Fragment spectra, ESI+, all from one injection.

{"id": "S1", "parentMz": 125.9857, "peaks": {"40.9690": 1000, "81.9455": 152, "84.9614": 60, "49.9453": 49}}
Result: Likely inorganic or metal-containing ion. A better scan would help confirm this. RT 2.3 min.

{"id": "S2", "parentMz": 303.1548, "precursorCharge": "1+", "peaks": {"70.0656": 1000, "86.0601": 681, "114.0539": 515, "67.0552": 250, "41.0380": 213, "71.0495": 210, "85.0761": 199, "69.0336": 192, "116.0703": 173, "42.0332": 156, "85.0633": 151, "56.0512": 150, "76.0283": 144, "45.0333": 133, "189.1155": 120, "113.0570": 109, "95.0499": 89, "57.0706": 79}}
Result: Tentatively CC(=O)NC(CCCN(O)C(=O)C=C(C)CCO)C(=O)O (C13H22N2O6, [M+H]+). Class: Carboxylic acids and derivatives. RT 2.1 min.
Annotated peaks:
189.1155: C12H15NO+•
116.0703: C5H10NO2+
114.0539: C5H8NO2+
95.0499: C6H7O+
86.0601: C4H8NO+
85.0761: C4H9N2+
71.0495: C4H7O+
70.0656: C4H8N+
69.0336: C4H5O+
67.0552: C5H7+
57.0706: C4H9+
45.0333: C2H5O+
42.0332: C2H4N+
41.0380: C3H5+
Chance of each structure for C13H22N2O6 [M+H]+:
51% CC(=O)NC(CCCN(O)C(=O)C=C(C)CCO)C(=O)O
49% other

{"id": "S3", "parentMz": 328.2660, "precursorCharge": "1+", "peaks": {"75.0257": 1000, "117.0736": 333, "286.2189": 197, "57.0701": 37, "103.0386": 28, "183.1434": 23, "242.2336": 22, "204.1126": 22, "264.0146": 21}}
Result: Ranked ion formulas (unconfirmed): C19H38NOS+, score 0.34. Losses from the precursor: C3H6 to 286.2189. RT 2.2 min.

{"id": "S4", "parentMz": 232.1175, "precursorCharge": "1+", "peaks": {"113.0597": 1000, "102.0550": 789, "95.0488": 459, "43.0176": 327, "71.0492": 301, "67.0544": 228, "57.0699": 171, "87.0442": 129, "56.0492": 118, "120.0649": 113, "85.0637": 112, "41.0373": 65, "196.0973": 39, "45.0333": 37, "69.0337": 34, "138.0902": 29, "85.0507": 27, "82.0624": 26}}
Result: Ion C10H18NO5+, likely [M+H]+ of C10H17NO5; structure open. RT 2.1 min.
Annotated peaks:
120.0649: C4H10NO3+
113.0597: C6H9O2+
102.0550: C4H8NO2+
95.0488: C6H7O+
87.0442: C4H7O2+
85.0637: C5H9O+
71.0492: C4H7O+
67.0544: C5H7+
57.0699: C4H9+
56.0492: C3H6N+
43.0176: C2H3O+
Chance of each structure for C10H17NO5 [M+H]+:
18% CC(=CC(=O)N(O)CCCC(=O)O)CCO (in silico)
82% other

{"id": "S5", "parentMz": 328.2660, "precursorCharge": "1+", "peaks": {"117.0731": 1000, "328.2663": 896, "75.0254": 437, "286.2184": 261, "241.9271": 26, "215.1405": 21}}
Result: Ranked ion formulas (unconfirmed): C19H38NOS+, score 0.27. Losses from the precursor: C3H6 to 286.2184. RT 2.1 min.

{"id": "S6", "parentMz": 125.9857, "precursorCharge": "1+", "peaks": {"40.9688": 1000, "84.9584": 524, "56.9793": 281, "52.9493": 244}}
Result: Likely inorganic or metal-containing ion. A better scan would help confirm this. RT 2.2 min.

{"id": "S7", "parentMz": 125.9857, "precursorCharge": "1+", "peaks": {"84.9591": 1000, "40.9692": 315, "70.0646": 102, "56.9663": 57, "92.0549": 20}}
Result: Likely inorganic or metal-containing ion. RT 2.2 min.

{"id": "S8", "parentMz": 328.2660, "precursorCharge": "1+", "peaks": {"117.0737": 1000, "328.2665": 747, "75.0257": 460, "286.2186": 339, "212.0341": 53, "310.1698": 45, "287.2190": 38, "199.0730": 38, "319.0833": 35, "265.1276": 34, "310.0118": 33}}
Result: Ranked ion formulas (unconfirmed): C19H38NOS+, score 0.32. Losses from the precursor: C3H6 to 286.2186. RT 2.1 min.

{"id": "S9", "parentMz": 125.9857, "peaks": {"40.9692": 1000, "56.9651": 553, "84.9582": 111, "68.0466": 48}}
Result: Likely inorganic or metal-containing ion. A better scan would help confirm this. RT 2.1 min.

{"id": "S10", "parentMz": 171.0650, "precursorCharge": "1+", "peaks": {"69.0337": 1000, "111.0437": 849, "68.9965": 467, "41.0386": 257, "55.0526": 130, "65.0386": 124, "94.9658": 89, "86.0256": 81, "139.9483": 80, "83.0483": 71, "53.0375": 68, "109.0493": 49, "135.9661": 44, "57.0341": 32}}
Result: Ion C8H11O4+, likely [M+H]+ of C8H10O4; structure open. RT 2.3 min.
Annotated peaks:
111.0437: C6H7O2+ (C2H4O2 lost)
83.0483: C5H7O+ (C3H4O3 lost)
69.0337: C4H5O+
68.9965: C3HO2+
65.0386: C5H5+
53.0375: C4H5+
41.0386: C3H5+
Chance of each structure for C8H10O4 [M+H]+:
6% [(1E,3E)-4-acetyloxybuta-1,3-dienyl] acetate, CC(=O)OC=CC=COC(C)=O
5% 4-acetyloxybut-2-ynyl acetate, CC(=O)OCC#CCOC(C)=O
4% (5-methyl-2-methylidene-1,3-dioxol-4-yl)methyl acetate, C=C1OC(C)=C(COC(C)=O)O1
4% (5-methylidene-2-oxooxan-4-yl) acetate, C=C1COC(=O)CC1OC(C)=O
81% other

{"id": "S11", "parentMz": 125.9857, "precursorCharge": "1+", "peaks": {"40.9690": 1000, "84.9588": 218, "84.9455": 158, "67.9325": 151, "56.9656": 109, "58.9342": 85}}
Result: Likely inorganic or metal-containing ion. RT 2.3 min.

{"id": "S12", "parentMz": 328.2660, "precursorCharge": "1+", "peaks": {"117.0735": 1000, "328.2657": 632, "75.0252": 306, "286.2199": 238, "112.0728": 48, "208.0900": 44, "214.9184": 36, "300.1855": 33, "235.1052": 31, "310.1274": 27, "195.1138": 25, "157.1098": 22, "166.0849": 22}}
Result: Ranked ion formulas (unconfirmed): C19H38NOS+, score 0.29. Losses from the precursor: C3H6 to 286.2199. RT 2.3 min.

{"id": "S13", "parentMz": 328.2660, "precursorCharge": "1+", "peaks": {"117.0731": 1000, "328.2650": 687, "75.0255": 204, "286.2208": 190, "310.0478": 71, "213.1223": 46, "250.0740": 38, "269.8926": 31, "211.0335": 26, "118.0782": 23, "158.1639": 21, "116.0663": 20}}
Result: Ranked ion formulas (unconfirmed): C19H38NOS+, score 0.30. Losses from the precursor: C3H6 to 286.2208. RT 2.2 min.

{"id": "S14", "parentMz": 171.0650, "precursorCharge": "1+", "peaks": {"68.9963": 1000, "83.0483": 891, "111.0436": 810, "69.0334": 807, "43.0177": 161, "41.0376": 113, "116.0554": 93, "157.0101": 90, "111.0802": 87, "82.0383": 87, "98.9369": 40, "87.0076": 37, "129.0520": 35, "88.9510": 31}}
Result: Ion C8H11O4+, likely [M+H]+ of C8H10O4; structure open. RT 2.2 min.
Annotated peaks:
111.0436: C6H7O2+ (C2H4O2 lost)
83.0483: C5H7O+ (C3H4O3 lost)
69.0334: C4H5O+
68.9963: C3HO2+
43.0177: C2H3O+
41.0376: C3H5+
Chance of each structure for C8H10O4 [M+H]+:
6% [(1E,3E)-4-acetyloxybuta-1,3-dienyl] acetate, CC(=O)OC=CC=COC(C)=O
5% 4-acetyloxybut-2-ynyl acetate, CC(=O)OCC#CCOC(C)=O
4% (5-methyl-2-methylidene-1,3-dioxol-4-yl)methyl acetate, C=C1OC(C)=C(COC(C)=O)O1
4% (5-methylidene-2-oxooxan-4-yl) acetate, C=C1COC(=O)CC1OC(C)=O
81% other

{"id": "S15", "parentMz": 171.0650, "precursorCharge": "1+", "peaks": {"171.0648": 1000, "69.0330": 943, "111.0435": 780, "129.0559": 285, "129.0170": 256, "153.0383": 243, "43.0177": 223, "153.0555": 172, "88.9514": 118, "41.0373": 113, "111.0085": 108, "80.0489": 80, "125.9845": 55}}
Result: Ion C8H11O4+, likely [M+H]+ of C8H10O4; structure open. RT 2.3 min.
Annotated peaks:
171.0648: precursor
153.0555: C8H9O3+ (H2O lost)
129.0170: C5H5O4+ (C3H6 lost)
111.0435: C6H7O2+ (C2H4O2 lost)
111.0085: C5H3O3+ (C3H8O lost)
69.0330: C4H5O+
43.0177: C2H3O+
Chance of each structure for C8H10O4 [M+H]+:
27% 4-acetyloxybut-2-ynyl acetate, CC(=O)OCC#CCOC(C)=O
3% 2-acetyloxybut-3-ynyl acetate, C#CC(COC(C)=O)OC(C)=O
70% other

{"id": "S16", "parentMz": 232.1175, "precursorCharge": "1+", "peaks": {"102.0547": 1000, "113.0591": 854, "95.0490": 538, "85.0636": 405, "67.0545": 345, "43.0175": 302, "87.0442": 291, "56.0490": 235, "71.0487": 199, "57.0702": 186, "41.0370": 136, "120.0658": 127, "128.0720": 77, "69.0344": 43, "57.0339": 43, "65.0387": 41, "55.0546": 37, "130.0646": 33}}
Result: Ion C10H18NO5+, likely [M+H]+ of C10H17NO5; structure open. RT 2.2 min.
Annotated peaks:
120.0658: C4H10NO3+
113.0591: C6H9O2+
102.0547: C4H8NO2+
95.0490: C6H7O+
87.0442: C4H7O2+
85.0636: C5H9O+
71.0487: C4H7O+
69.0344: C4H5O+
67.0545: C5H7+
65.0387: C5H5+
57.0702: C4H9+
57.0339: C3H5O+
56.0490: C3H6N+
43.0175: C2H3O+
Chance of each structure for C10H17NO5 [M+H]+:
18% CC(=CC(=O)N(O)CCCC(=O)O)CCO (in silico)
82% other

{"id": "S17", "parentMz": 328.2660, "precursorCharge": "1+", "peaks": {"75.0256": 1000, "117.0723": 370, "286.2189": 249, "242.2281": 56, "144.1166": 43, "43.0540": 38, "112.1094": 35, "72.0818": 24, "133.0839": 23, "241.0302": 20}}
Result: Ranked ion formulas (unconfirmed): C19H38NOS+, score 0.29. Losses from the precursor: C3H6 to 286.2189. RT 2.1 min.

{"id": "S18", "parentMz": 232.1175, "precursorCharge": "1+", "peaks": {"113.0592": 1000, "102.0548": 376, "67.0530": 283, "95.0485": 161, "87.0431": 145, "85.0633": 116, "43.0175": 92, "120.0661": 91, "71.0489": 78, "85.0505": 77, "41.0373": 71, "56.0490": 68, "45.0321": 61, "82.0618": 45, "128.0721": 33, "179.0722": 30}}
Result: Ion C10H18NO5+, likely [M+H]+ of C10H17NO5; structure open. RT 2.2 min.
Annotated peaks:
120.0661: C4H10NO3+
113.0592: C6H9O2+
102.0548: C4H8NO2+
95.0485: C6H7O+
87.0431: C4H7O2+
71.0489: C4H7O+
67.0530: C5H7+
56.0490: C3H6N+
43.0175: C2H3O+
Chance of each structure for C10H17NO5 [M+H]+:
18% CC(=CC(=O)N(O)CCCC(=O)O)CCO (in silico)
82% other

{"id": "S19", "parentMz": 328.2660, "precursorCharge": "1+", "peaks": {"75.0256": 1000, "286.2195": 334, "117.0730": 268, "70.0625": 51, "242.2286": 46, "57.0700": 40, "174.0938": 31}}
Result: Ranked ion formulas (unconfirmed): C19H38NOS+, score 0.32. Losses from the precursor: C3H6 to 286.2195. RT 2.2 min.

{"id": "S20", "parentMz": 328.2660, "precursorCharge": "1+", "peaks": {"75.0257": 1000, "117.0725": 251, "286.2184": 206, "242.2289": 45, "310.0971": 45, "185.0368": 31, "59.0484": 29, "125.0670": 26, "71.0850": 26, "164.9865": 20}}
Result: Ranked ion formulas (unconfirmed): C19H38NOS+, score 0.27. Losses from the precursor: C3H6 to 286.2184. RT 2.1 min.

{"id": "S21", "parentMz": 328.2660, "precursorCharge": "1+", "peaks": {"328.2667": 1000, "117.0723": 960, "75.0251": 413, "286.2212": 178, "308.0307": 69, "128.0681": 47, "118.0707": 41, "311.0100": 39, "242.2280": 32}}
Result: Ranked ion formulas (unconfirmed): C19H38NOS+, score 0.28. RT 2.2 min.

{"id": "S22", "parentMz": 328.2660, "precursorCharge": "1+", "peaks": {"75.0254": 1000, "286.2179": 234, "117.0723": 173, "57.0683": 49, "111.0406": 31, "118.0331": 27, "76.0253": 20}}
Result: Ranked ion formulas (unconfirmed): C19H38NOS+, score 0.24. Losses from the precursor: C3H6 to 286.2179. RT 2.2 min.

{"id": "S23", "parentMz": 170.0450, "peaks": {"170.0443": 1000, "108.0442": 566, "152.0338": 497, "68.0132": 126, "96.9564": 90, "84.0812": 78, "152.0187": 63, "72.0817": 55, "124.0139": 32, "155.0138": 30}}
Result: Ion C7H8NO4+, likely [M+H]+ of C7H7NO4; structure open. RT 2.3 min.
Annotated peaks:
170.0443: precursor
152.0338: C7H6NO3+ (H2O lost)
108.0442: C6H6NO+ (CH2O3 lost)
68.0132: C3H2NO+
Chance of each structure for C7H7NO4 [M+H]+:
9% COc1c[nH]cc(C(=O)O)c1=O (in silico)
5% 5-hydroxy-6-methyl-4-oxo-1H-pyridine-3-carboxylic acid, Cc1[nH]cc(C(=O)O)c(=O)c1O
86% other

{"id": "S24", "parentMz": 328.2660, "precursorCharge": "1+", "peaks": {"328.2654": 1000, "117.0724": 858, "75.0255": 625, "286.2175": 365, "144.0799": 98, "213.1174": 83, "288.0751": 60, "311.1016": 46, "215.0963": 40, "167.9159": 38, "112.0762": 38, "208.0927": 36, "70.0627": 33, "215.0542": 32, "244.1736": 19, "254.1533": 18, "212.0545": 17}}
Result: Ranked ion formulas (unconfirmed): C19H38NOS+, score 0.29. RT 2.3 min.

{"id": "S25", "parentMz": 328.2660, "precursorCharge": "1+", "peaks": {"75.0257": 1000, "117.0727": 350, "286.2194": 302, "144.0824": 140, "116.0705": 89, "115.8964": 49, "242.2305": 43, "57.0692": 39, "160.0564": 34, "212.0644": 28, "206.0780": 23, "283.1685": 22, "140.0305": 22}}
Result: Ranked ion formulas (unconfirmed): C19H38NOS+, score 0.20. Losses from the precursor: C3H6 to 286.2194. Fragments with one fitting formula: 116.0705 C5H10NO2+. RT 2.3 min.

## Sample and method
Sample origin: Penicillium atrosanguineum
Acquired on: 6545 Q-TOF LC/MS
Preparation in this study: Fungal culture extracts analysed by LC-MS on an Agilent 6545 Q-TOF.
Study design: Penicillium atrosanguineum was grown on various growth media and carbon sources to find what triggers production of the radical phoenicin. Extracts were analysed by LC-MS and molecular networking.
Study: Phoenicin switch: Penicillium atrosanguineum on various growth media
